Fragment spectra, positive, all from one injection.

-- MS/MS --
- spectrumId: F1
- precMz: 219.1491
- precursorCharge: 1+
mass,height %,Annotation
219.1494,100,C13H19N2O+ precursor
148.1118,26,C10H14N+ loss of C3H5NO
174.1269,12,C12H16N+ loss of CH3NO
160.1125,7,C11H14N+ loss of C2H5NO
154.9737,7,
202.1596,6,
134.0964,6,C9H12N+ loss of C4H7NO
176.1430,6,C12H18N+ loss of HNCO
162.1276,4,C11H16N+ loss of C2H3NO
136.9634,4,
151.9062,3,
ID: Likely formula C13H18N2O ([M+H]+, ion C13H19N2O+). (p = 0.84). Eluted at 8.2 min.

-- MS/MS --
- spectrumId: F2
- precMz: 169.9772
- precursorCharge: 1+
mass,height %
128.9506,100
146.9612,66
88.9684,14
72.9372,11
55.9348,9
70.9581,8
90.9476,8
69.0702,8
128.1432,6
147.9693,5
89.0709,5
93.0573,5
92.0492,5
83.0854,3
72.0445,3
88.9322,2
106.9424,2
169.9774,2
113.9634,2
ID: Reads as inorganic or metal-containing ion. (p = 0.80). Eluted at 8.2 min.

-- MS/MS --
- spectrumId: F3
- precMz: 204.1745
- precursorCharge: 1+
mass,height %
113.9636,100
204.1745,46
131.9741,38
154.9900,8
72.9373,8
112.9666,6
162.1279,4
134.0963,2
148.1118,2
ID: Composition C14H22N+; not identified further. This ion alone may not settle the call. Some main peaks are unassigned, so the spectrum may be mixed. Eluted at 8.2 min.

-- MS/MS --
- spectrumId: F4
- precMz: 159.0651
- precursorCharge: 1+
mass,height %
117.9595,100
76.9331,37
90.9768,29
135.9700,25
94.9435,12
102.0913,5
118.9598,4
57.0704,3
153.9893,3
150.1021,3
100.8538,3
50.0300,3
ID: Reads as inorganic or metal-containing ion. (p = 0.80). Eluted at 8.2 min.

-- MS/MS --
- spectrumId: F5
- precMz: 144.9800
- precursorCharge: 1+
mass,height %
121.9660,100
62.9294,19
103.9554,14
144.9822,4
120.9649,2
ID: Reads as inorganic or metal-containing ion. This scan alone may not settle the call. (p = 0.78). Eluted at 8.2 min.

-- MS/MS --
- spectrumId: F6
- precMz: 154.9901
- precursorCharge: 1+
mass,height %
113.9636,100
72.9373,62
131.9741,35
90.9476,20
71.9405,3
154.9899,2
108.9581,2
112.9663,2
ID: Reads as inorganic or metal-containing ion. (p = 0.80). Eluted at 8.3 min.

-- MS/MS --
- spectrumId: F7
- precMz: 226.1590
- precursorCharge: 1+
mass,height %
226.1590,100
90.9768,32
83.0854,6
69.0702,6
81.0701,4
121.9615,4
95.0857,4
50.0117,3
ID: Fragments with one fitting formula: 95.0857 C7H11+, 81.0701 C6H9+, 69.0702 C5H9+. Eluted at 8.3 min.

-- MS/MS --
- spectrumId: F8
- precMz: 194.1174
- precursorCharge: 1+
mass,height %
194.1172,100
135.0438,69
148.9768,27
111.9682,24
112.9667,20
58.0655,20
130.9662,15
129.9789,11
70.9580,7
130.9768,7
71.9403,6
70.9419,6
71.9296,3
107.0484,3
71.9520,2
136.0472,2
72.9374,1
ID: Likely formula C11H16NO2 ([M]+, ion C11H16NO2+). Eluted at 8.3 min.

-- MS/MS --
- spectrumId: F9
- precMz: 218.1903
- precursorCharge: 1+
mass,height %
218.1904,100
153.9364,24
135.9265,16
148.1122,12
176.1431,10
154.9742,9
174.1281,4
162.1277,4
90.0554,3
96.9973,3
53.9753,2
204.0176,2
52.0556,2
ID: Tentative composition C15H24N+. Eluted at 8.3 min.

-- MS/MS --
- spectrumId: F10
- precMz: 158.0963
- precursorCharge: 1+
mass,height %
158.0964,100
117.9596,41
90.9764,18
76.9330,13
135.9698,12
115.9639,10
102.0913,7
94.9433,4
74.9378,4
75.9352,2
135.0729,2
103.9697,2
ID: Reads as inorganic or metal-containing ion. (p = 0.80). Eluted at 8.3 min.

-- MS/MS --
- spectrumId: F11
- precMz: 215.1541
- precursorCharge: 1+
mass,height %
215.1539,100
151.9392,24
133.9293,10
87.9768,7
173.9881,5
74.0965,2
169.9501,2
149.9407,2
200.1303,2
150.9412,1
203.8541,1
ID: Reads as inorganic or metal-containing ion. (p = 0.80). Eluted at 8.4 min.

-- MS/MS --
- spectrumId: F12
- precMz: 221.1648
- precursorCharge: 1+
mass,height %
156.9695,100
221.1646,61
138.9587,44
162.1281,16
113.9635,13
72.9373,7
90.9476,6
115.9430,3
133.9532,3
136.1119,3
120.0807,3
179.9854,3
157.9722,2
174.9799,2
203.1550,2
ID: Reads as inorganic or metal-containing ion. (p = 0.80). Eluted at 8.4 min.

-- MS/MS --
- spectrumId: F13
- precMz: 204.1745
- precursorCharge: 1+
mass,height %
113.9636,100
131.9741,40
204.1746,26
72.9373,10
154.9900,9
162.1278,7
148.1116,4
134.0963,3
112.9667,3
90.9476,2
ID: Composition C14H22N+; not identified further. This ion alone may not settle the call. Some main peaks are unassigned, so the spectrum may be mixed. Eluted at 8.4 min.

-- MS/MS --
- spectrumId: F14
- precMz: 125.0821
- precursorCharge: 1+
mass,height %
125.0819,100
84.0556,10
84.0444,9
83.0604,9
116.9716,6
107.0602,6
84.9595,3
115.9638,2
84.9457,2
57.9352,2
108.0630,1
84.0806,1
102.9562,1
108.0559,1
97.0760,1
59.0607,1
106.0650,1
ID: Tentative composition C5H9N4+. Eluted at 8.4 min.

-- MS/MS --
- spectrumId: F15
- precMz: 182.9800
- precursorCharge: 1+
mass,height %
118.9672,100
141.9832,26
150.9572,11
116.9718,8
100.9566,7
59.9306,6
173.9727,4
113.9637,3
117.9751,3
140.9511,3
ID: Reads as inorganic or metal-containing ion. (p = 0.80). Eluted at 8.4 min.

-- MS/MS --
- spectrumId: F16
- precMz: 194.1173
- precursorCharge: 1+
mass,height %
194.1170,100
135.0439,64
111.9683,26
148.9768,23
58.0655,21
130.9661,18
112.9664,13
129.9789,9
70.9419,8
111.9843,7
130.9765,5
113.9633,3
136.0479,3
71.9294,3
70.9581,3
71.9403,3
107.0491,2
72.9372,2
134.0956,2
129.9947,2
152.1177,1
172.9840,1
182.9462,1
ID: Likely formula C11H16NO2 ([M]+, ion C11H16NO2+). Eluted at 8.4 min.

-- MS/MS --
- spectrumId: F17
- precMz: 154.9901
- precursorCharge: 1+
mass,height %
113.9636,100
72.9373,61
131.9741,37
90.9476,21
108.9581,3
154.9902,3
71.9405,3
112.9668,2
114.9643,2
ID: Reads as inorganic or metal-containing ion. (p = 0.80). Eluted at 8.4 min.

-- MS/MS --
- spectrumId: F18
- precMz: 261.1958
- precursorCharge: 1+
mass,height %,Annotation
261.1953,100,C16H25N2O+ precursor
202.1591,24,C14H20N+ loss of C2H5NO
158.0946,6,
214.1930,5,
129.0682,5,
62.9978,4,
ID: Likely formula C16H24N2O ([M+H]+, ion C16H25N2O+). (p = 0.73). Eluted at 8.5 min.

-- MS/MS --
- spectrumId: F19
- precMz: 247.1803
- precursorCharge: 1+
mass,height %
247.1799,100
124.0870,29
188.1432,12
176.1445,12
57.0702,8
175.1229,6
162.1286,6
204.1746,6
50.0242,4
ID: Tentative composition C15H23N2O+. This scan alone may not settle the call. Eluted at 8.5 min.

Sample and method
Organism or sample type: Rattus
Acquired on: Q Exactive
Preparation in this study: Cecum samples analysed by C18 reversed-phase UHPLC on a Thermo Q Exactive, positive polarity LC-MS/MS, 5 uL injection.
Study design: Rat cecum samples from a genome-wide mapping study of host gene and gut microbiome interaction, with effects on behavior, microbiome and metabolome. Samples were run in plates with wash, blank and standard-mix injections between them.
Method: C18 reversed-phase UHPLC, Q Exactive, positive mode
Material: cecum
Title: SEED - Rat Cecum
Tags: SEED, CMI, rat, cecum
Accession: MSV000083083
